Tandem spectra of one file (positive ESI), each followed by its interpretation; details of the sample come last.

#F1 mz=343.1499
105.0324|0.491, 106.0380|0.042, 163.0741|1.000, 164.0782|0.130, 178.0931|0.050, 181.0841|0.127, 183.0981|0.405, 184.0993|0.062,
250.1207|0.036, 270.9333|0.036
Tentatively Di(propylene glycol) dibenzoate, CC(COCC(C)OC(=O)c1ccccc1)OC(=O)c1ccccc1 (C20H22O5, [M+H]+). Class: Benzene and substituted derivatives. This scan alone may not settle the call. Estimated probability 0.53. tR 86 s.
Possible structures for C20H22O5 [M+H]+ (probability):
  Di(propylene glycol) dibenzoate, CC(COCC(C)OC(=O)c1ccccc1)OC(=O)c1ccccc1 (53%)
  2-(2-benzoyloxypropoxy)propyl benzoate, CC(COC(=O)c1ccccc1)OCC(C)OC(=O)c1ccccc1 (16%)
  3-(3-benzoyloxypropoxy)propyl benzoate, O=C(OCCCOCCCOC(=O)c1ccccc1)c1ccccc1 (5%)
  2-(1-benzoyloxypropan-2-yloxy)propyl benzoate, CC(COC(=O)c1ccccc1)OC(C)COC(=O)c1ccccc1 (5%)
  other (21%)
Annotated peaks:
  105.0324 C7H5O+
  163.0741 C10H11O2+
  181.0841 C10H13O3+

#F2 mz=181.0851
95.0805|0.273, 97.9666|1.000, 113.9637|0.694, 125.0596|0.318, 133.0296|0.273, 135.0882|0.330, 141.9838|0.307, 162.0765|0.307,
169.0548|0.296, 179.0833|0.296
Ion formula probably C8H14NaO3+. This ion alone may not settle the call. Much of the strong signal is not assigned to this ion. tR 90 s.

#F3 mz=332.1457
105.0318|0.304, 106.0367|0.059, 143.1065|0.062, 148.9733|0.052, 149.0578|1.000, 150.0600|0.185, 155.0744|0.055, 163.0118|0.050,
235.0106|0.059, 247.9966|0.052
[M+NH4]+ of C18H18O5; a weak lead is Diethylene glycol dibenzoate, O=C(OCCOCCOC(=O)c1ccccc1)c1ccccc1 or something close to it. Estimated probability 0.54. tR 91 s.
Possible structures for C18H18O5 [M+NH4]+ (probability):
  Diethylene glycol dibenzoate, O=C(OCCOCCOC(=O)c1ccccc1)c1ccccc1 (45%)
  other (55%)
Annotated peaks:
  105.0318 C7H5O+
  143.1065 C8H15O2+
  149.0578 C9H9O2+

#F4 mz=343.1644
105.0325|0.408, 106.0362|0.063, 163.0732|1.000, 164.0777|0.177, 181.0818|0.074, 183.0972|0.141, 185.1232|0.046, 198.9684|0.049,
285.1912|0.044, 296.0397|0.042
Ion formula probably C19H23N2O4+. This scan alone may not settle the call. Estimated probability 0.77. tR 94 s.
Annotated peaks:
  105.0325 C7H5O+
  163.0732 C10H11O2+

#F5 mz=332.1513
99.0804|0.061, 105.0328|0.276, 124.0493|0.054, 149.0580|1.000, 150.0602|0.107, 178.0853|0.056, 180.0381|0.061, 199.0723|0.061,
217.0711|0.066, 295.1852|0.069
Tentatively Diethylene glycol dibenzoate, O=C(OCCOCCOC(=O)c1ccccc1)c1ccccc1 (C18H18O5, [M+NH4]+). Class: Benzene and substituted derivatives. Estimated probability 0.51. tR 97 s.
Possible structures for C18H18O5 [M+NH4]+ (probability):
  Diethylene glycol dibenzoate, O=C(OCCOCCOC(=O)c1ccccc1)c1ccccc1 (51%)
  other (49%)
Annotated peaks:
  99.0804 C6H11O+
  105.0328 C7H5O+
  149.0580 C9H9O2+
  178.0853 C10H12NO2+
  199.0723 C13H11O2+

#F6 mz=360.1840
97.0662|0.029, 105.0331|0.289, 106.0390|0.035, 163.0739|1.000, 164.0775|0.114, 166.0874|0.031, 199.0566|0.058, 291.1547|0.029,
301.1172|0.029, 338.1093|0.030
[M+NH4]+ of C20H22O5; probably Di(propylene glycol) dibenzoate, CC(COCC(C)OC(=O)c1ccccc1)OC(=O)c1ccccc1 or a near isomer. Class: Benzene and substituted derivatives. Estimated probability 0.79. tR 101 s.
Possible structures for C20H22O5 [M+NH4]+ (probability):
  Di(propylene glycol) dibenzoate, CC(COCC(C)OC(=O)c1ccccc1)OC(=O)c1ccccc1 (30%)
  2-(2-benzoyloxypropoxy)propyl benzoate, CC(COC(=O)c1ccccc1)OCC(C)OC(=O)c1ccccc1 (14%)
  2-(1-benzoyloxypropan-2-yloxy)propyl benzoate, CC(COC(=O)c1ccccc1)OC(C)COC(=O)c1ccccc1 (6%)
  3-(3-benzoyloxypropoxy)propyl benzoate, O=C(OCCCOCCCOC(=O)c1ccccc1)c1ccccc1 (4%)
  other (46%)
Annotated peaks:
  105.0331 C7H5O+
  163.0739 C10H11O2+

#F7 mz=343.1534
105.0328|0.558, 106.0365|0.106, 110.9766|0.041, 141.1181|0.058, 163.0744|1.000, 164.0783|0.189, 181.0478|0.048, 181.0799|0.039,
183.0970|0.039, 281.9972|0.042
Tentatively Di(propylene glycol) dibenzoate, CC(COCC(C)OC(=O)c1ccccc1)OC(=O)c1ccccc1 (C20H22O5, [M+H]+). Class: Benzene and substituted derivatives. This scan alone may not settle the call. Estimated probability 0.53. tR 103 s.
Possible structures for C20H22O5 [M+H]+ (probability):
  Di(propylene glycol) dibenzoate, CC(COCC(C)OC(=O)c1ccccc1)OC(=O)c1ccccc1 (53%)
  2-(2-benzoyloxypropoxy)propyl benzoate, CC(COC(=O)c1ccccc1)OCC(C)OC(=O)c1ccccc1 (18%)
  3-(3-benzoyloxypropoxy)propyl benzoate, O=C(OCCCOCCCOC(=O)c1ccccc1)c1ccccc1 (6%)
  2-(1-benzoyloxypropan-2-yloxy)propyl benzoate, CC(COC(=O)c1ccccc1)OC(C)COC(=O)c1ccccc1 (6%)
  other (17%)
Annotated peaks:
  105.0328 C7H5O+
  163.0744 C10H11O2+
  181.0478 C9H9O4+

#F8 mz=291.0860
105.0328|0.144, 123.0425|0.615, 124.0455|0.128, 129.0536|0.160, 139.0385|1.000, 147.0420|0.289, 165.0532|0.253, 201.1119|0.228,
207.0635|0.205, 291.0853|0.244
[M+H]+ of C15H14O6; a weak lead is epicatechin, Oc1cc(O)c2c(c1)OC(c1ccc(O)c(O)c1)C(O)C2 or something close to it. Class: Flavonoids. Estimated probability 0.55. tR 104 s.
Possible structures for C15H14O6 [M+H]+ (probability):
  epicatechin, Oc1cc(O)c2c(c1)OC(c1ccc(O)c(O)c1)C(O)C2 (34%)
  3`,4,4`,5,7-Pentahydroxyflavan, Oc1cc(O)c2c(c1)OC(c1ccc(O)c(O)c1)CC2O (5%)
  2-(2,3-dihydroxyphenyl)-3,4-dihydro-2H-chromene-3,5,7-triol, Oc1cc(O)c2c(c1)OC(c1cccc(O)c1O)C(O)C2 (3%)
  other (58%)
Annotated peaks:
  105.0328 C7H5O+
  123.0425 C7H7O2+
  129.0536 C6H9O3+
  139.0385 C7H7O3+
  147.0420 C9H7O2+
  165.0532 C9H9O3+
  207.0635 C11H11O4+ loss of C4H4O2
  291.0853 C15H15O6+ (precursor)

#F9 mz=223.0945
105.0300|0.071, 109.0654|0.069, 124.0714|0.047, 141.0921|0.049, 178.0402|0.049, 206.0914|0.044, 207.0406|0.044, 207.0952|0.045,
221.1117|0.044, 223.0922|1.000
Ion formula probably C10H16NaO4+. This ion alone may not settle the call. tR 116 s.

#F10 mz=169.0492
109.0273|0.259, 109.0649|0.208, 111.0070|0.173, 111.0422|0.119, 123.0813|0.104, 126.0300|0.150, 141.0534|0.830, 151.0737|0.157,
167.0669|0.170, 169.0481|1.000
Ion formula probably C8H9O4+. Estimated probability 0.86. tR 117 s.
Annotated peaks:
  109.0273 C6H5O2+ loss of C2H4O2
  111.0070 C5H3O3+ loss of C3H6O
  111.0422 C6H7O2+ loss of C2H2O2
  141.0534 C7H9O3+ loss of CO
  169.0481 C8H9O4+ (precursor)

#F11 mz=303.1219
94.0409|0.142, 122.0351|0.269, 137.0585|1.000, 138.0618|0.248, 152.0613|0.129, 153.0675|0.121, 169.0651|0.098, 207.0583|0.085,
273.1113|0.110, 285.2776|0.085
Ion formula probably C17H19O5+. Estimated probability 0.58. tR 126 s.
Annotated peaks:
  137.0585 C8H9O2+
  153.0675 C12H9+
  169.0651 C12H9O+
  273.1113 C16H17O4+ loss of CH2O

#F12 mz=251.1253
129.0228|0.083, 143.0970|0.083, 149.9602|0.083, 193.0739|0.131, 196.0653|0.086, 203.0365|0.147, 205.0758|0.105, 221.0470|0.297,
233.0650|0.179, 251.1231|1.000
Ion formula probably C12H20NaO4+. This scan alone may not settle the call. tR 128 s.

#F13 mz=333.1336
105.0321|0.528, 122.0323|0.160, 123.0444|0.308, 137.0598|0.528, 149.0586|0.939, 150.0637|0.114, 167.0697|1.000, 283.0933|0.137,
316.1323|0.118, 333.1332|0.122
Ion formula probably C18H21O6+. Estimated probability 0.60. tR 128 s.
Annotated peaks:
  105.0321 C7H5O+
  123.0444 C7H7O2+
  137.0598 C8H9O2+
  149.0586 C9H9O2+
  167.0697 C9H11O3+
  283.0933 C17H15O4+ loss of CH6O2
  333.1332 C18H21O6+ (precursor)

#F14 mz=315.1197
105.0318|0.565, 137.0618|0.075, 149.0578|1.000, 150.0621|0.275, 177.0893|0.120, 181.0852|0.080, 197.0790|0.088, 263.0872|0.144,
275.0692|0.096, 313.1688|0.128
Likely Diethylene glycol dibenzoate, O=C(OCCOCCOC(=O)c1ccccc1)c1ccccc1 (C18H18O5, [M+H]+). This scan alone may not settle the call. Estimated probability 0.80. tR 128 s.
Possible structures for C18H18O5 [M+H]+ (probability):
  Diethylene glycol dibenzoate, O=C(OCCOCCOC(=O)c1ccccc1)c1ccccc1 (80%)
  other (20%)
Annotated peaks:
  105.0318 C7H5O+ benzoyl
  149.0578 C9H9O2+ (piece *CCOC(=O)c1ccccc1)
  177.0893 C11H13O2+
  181.0852 C10H13O3+ (piece *COCCOC(=O)c1ccccc1)
  197.0790 C10H13O4+
  263.0872 C14H15O5+ loss of C4H4

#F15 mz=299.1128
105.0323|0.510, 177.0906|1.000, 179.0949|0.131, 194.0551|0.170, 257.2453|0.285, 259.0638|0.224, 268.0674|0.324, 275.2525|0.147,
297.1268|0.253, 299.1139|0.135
Ion formula probably C14H19O7+. May be an in-source fragment. Estimated probability 0.86. tR 130 s.
Annotated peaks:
  105.0323 C7H5O+
  177.0906 C11H13O2+
  299.1139 C14H19O7+ (precursor)

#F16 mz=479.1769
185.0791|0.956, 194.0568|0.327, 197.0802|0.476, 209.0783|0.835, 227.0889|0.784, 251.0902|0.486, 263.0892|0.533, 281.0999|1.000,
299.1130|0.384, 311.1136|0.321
[M+H]+ of C20H30O13; probably Kelampayoside A, COc1cc(OC2OC(COC3OCC(O)(CO)C3O)C(O)C(O)C2O)cc(OC)c1OC or a near isomer. Class: Organooxygen compounds. Estimated probability 0.86. tR 131 s.
Possible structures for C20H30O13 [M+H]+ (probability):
  Kelampayoside A, COc1cc(OC2OC(COC3OCC(O)(CO)C3O)C(O)C(O)C2O)cc(OC)c1OC (23%)
  COc1cc(OC2OC(COC3OCC(O)C(O)C3O)C(O)C(O)C2O)cc(OC)c1OC (3%)
  other (74%)
Annotated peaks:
  185.0791 C9H13O4+
  197.0802 C10H13O4+
  209.0783 C11H13O4+
  227.0889 C11H15O5+
  251.0902 C13H15O5+
  263.0892 C14H15O5+
  281.0999 C14H17O6+
  299.1130 C14H19O7+
  311.1136 C15H19O7+

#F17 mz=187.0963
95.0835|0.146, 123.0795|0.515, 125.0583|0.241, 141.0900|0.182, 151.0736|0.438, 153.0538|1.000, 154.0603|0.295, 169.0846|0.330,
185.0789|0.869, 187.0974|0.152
Likely formula C9H14O4 ([M+H]+, ion C9H15O4+). This scan alone may not settle the call. Estimated probability 0.72. tR 133 s.
Annotated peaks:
  95.0835 C7H11+ loss of C2H4O4
  123.0795 C8H11O+ loss of CH2O2 + H2O
  125.0583 C7H9O2+ loss of C2H6O2
  141.0900 C8H13O2+ loss of CH2O2
  151.0736 C9H11O2+ loss of 2 H2O
  153.0538 C8H9O3+ loss of CH6O
  169.0846 C9H13O3+ loss of H2O
  187.0974 C9H15O4+ (precursor)

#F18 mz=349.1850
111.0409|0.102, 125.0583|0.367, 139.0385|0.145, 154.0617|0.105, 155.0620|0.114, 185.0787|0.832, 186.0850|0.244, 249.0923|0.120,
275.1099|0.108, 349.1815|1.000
Tentatively heptaethylene glycol, OCCOCCOCCOCCOCCOCCOCCO (C14H30O8, [M+Na]+). This ion alone may not settle the call. Estimated probability 0.64. tR 136 s.
Annotated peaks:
  111.0409 C4H8NaO2+
  139.0385 C7H7O3+
  249.0923 C8H18NaO7+
  275.1099 C10H20NaO7+ loss of C4H10O
  349.1815 C14H30NaO8+ (precursor)

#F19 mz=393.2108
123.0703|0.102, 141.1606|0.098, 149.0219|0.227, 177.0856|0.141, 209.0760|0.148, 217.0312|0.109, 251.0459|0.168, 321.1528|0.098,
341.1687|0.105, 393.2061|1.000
Ion formula probably C16H34NaO9+. This ion alone may not settle the call. tR 144 s.

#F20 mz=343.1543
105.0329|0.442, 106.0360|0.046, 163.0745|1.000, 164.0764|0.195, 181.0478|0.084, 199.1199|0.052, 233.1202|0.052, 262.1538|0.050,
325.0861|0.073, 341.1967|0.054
[M+H]+ of C20H22O5; probably Di(propylene glycol) dibenzoate, CC(COCC(C)OC(=O)c1ccccc1)OC(=O)c1ccccc1 or a near isomer. Class: Benzene and substituted derivatives. Estimated probability 0.75. tR 145 s.
Possible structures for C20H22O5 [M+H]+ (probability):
  Di(propylene glycol) dibenzoate, CC(COCC(C)OC(=O)c1ccccc1)OC(=O)c1ccccc1 (43%)
  3-(3-benzoyloxypropoxy)propyl benzoate, O=C(OCCCOCCCOC(=O)c1ccccc1)c1ccccc1 (8%)
  2-(2-benzoyloxypropoxy)propyl benzoate, CC(COC(=O)c1ccccc1)OCC(C)OC(=O)c1ccccc1 (7%)
  other (42%)
Annotated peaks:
  105.0329 C7H5O+
  163.0745 C10H11O2+
  181.0478 C9H9O4+

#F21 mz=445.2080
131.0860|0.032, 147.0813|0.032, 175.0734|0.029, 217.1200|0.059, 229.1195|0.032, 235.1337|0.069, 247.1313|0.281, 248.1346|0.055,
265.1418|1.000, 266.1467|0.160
[M+H]+ of C21H32O10; a weak lead is dihydrophaseic acid 4-O-glucoside, CC(C=CC1(O)C2(C)COC1(C)CC(OC1OC(CO)C(O)C(O)C1O)C2)=CC(=O)O or something close to it. Estimated probability 0.69. tR 145 s.
Possible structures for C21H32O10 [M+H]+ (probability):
  dihydrophaseic acid 4-O-glucoside, CC(C=CC1(O)C2(C)COC1(C)CC(OC1OC(CO)C(O)C(O)C1O)C2)=CC(=O)O (69%)
  CC1C2(OC3OC(CO)C(O)C(O)C3O)CC34CC(=O)OC3(CC(O)C4C)C1(C)CO2 (9%)
  other (22%)
Annotated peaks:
  217.1200 C14H17O2+
  235.1337 C14H19O3+
  247.1313 C15H19O3+
  265.1418 C15H21O4+

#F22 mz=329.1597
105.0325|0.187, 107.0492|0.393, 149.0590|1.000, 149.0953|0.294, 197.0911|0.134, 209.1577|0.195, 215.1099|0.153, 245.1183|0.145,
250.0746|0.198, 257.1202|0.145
Likely formula C16H24O7 ([M+H]+, ion C16H25O7+). This scan alone may not settle the call. Estimated probability 0.73. tR 151 s.
Possible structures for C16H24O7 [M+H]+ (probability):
  CC(O)CCc1ccc(OC2OC(CO)C(O)C(O)C2O)cc1 (11%)
  other (89%)
Annotated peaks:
  105.0325 C7H5O+
  107.0492 C7H7O+
  149.0590 C9H9O2+
  149.0953 C10H13O+
  245.1183 C15H17O3+ loss of CH8O4

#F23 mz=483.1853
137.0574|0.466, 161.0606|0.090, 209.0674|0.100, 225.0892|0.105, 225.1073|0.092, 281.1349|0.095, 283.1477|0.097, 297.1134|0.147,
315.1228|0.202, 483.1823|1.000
[M+Na]+ of C21H32O11; a weak lead is CC(CCc1ccc(O)cc1)OC1OC(COC2OCC(O)(CO)C2O)C(O)C(O)C1O or something close to it. This ion alone may not settle the call. Estimated probability 0.58. tR 151 s.
Annotated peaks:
  161.0606 C10H9O2+
  225.1073 C10H18NaO4+
  283.1477 C13H24NaO5+
  315.1228 C18H19O5+
  483.1823 C21H32NaO11+ (precursor)

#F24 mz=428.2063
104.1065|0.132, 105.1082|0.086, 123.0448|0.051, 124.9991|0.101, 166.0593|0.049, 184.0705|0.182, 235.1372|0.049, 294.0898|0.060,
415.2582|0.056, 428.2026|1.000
A weak lead: LPC 9:1;O2, C17H34NO9P, [M+H]+. This scan alone may not settle the call. Estimated probability 0.69. tR 152 s.
Annotated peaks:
  104.1065 C5H14NO+
  123.0448 C7H7O2+
  124.9991 C2H6O4P+
  184.0705 C5H15NO4P+
  294.0898 C7H21NO9P+
  428.2026 C17H35NO9P+ (precursor)

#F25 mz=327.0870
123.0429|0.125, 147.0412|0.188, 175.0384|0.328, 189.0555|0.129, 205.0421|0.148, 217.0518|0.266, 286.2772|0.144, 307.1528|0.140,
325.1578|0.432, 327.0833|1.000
Ion formula probably C18H15O6+. This scan alone may not settle the call. Much of the strong signal is not assigned to this ion. tR 152 s.

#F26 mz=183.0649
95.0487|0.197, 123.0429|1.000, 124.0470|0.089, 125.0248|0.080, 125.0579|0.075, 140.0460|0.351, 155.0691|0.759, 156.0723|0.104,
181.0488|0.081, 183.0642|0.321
Tentatively Syringaldehyde, COc1cc(C=O)cc(OC)c1O (C9H10O4, [M+H]+). Class: Phenols. Estimated probability 0.68. tR 153 s.
Possible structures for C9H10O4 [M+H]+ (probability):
  Syringaldehyde, COc1cc(C=O)cc(OC)c1O (68%)
  other (32%)
Annotated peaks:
  95.0487 C6H7O+ loss of C3H4O3
  123.0429 C7H7O2+ loss of C2H4O2
  125.0579 C7H9O2+ loss of C2H2O2
  155.0691 C8H11O3+ loss of CO
  183.0642 C9H11O4+ (precursor)

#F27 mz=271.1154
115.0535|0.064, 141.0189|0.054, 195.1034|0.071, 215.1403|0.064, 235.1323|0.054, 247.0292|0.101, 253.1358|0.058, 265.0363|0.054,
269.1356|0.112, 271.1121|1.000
The ion is C11H20NaO6+. This ion alone may not settle the call. tR 154 s.

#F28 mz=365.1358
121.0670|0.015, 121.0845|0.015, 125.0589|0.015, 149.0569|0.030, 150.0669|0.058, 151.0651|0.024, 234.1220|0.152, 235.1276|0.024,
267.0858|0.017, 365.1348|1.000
Ion formula probably C20H22NaO5+. This ion alone may not settle the call. tR 154 s.

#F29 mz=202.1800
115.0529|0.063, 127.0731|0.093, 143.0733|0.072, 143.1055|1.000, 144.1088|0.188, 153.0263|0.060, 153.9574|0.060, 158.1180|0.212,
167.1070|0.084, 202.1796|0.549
Ion formula probably C11H24NO2+. Estimated probability 0.63. tR 155 s.
Annotated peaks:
  143.1055 C8H15O2+ loss of C3H9N
  158.1180 C8H16NO2+ loss of C3H8
  202.1796 C11H24NO2+ (precursor)

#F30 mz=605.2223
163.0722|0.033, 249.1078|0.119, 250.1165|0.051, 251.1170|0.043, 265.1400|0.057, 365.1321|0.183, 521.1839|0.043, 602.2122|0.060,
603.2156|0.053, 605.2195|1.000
[M+Na]+ of C28H38O13; a weak lead is Lyoniresinol 9'-glucoside, COc1cc(C2c3c(cc(OC)c(O)c3OC)CC(CO)C2COC2OC(CO)C(O)C(O)C2O)cc(OC)c1O or something close to it. This scan alone may not settle the call. Estimated probability 0.52. tR 158 s.
Possible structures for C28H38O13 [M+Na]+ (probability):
  Lyoniresinol 9'-glucoside, COc1cc(C2c3c(cc(OC)c(O)c3OC)CC(CO)C2COC2OC(CO)C(O)C(O)C2O)cc(OC)c1O (52%)
  other (48%)
Annotated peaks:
  163.0722 C8H12NaO2+
  365.1321 C20H22NaO5+
  605.2195 C28H38NaO13+ (precursor)

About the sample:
Species: Homo sapiens
Acquired on: maXis
Material: skin swab
Dataset: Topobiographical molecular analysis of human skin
